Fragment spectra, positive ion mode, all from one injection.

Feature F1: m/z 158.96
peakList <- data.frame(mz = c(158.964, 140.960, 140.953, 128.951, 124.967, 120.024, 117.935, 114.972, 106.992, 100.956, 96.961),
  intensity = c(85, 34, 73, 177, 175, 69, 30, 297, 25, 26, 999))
Likely inorganic or metal-containing ion. tR 14.7 min.

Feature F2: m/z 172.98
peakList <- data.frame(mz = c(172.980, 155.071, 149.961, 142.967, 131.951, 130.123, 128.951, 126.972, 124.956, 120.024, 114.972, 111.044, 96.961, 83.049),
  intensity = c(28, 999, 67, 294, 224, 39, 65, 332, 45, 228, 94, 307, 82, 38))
Likely inorganic or metal-containing ion. tR 15.3 min.

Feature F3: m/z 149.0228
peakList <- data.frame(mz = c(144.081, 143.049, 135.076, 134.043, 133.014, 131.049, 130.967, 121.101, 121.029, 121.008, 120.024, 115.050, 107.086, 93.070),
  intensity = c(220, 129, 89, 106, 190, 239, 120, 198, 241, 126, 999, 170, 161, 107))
Unassigned. tR 15.0 min.

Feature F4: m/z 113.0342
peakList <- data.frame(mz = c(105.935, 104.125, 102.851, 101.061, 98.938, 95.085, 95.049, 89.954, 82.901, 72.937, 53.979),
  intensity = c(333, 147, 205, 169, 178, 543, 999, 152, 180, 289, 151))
Not annotated. tR 15.1 min.

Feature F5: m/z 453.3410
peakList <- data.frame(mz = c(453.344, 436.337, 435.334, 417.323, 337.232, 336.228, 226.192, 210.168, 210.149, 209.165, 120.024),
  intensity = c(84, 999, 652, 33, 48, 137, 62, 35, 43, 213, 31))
No annotation. tR 14.7 min.

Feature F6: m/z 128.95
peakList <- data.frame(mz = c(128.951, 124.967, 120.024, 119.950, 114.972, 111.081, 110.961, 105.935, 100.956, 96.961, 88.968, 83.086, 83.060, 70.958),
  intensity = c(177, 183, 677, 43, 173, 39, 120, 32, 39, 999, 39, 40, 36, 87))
Likely inorganic or metal-containing ion. tR 15.5 min.

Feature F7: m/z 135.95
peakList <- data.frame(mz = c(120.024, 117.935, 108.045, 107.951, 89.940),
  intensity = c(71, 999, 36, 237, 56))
Likely inorganic or metal-containing ion. tR 15.6 min.

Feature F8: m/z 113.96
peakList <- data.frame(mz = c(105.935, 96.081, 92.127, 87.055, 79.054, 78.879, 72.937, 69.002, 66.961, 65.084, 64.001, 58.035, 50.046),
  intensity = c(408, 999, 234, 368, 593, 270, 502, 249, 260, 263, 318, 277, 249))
No confident match or formula. tR 14.6 min.

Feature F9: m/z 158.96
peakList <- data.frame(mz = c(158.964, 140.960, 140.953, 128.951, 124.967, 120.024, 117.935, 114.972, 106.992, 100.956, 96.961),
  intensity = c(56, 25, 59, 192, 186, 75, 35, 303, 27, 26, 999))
Likely inorganic or metal-containing ion. tR 15.3 min.

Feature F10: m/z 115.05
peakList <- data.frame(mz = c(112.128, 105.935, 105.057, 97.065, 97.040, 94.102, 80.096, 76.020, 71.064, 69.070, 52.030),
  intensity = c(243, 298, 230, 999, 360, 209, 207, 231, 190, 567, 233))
No confident match or formula. tR 15.1 min.

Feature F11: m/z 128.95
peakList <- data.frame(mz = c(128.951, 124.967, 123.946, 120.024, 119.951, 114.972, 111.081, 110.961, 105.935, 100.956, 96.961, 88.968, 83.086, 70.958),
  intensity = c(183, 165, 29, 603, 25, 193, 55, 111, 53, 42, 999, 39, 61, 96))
Likely inorganic or metal-containing ion. tR 15.0 min.

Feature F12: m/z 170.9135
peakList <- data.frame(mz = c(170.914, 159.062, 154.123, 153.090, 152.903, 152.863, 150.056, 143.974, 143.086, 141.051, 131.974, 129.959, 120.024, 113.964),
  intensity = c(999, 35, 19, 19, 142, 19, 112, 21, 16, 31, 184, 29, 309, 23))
Likely inorganic or metal-containing ion. A better scan would help confirm this. tR 15.1 min.

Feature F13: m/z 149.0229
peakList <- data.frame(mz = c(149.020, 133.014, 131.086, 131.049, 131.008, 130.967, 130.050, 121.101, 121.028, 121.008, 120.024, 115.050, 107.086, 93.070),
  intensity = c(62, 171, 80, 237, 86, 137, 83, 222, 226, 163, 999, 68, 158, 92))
Not annotated. tR 15.5 min.

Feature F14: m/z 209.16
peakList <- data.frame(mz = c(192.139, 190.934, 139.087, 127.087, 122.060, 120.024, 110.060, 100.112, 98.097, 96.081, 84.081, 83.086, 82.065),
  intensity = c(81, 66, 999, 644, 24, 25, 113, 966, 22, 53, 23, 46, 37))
Unassigned. tR 15.4 min.

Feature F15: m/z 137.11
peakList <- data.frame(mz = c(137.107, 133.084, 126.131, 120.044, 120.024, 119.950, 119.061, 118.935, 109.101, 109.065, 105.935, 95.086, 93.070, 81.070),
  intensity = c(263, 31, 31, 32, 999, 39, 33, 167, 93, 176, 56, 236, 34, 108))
No confident match or formula. tR 14.9 min.

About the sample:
Source given for the study: environmental samples
Instrument: LTQ Orbitrap Velos Pro
Study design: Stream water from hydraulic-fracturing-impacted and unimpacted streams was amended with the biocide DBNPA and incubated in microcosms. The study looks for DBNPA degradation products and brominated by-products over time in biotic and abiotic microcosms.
Microcosm type: biotic
Health: hydraulic fracturing impacted
Treatment: DBNPA biocide
Time: day 7
Setting: Alex Branch stream
Material: stream water
Title: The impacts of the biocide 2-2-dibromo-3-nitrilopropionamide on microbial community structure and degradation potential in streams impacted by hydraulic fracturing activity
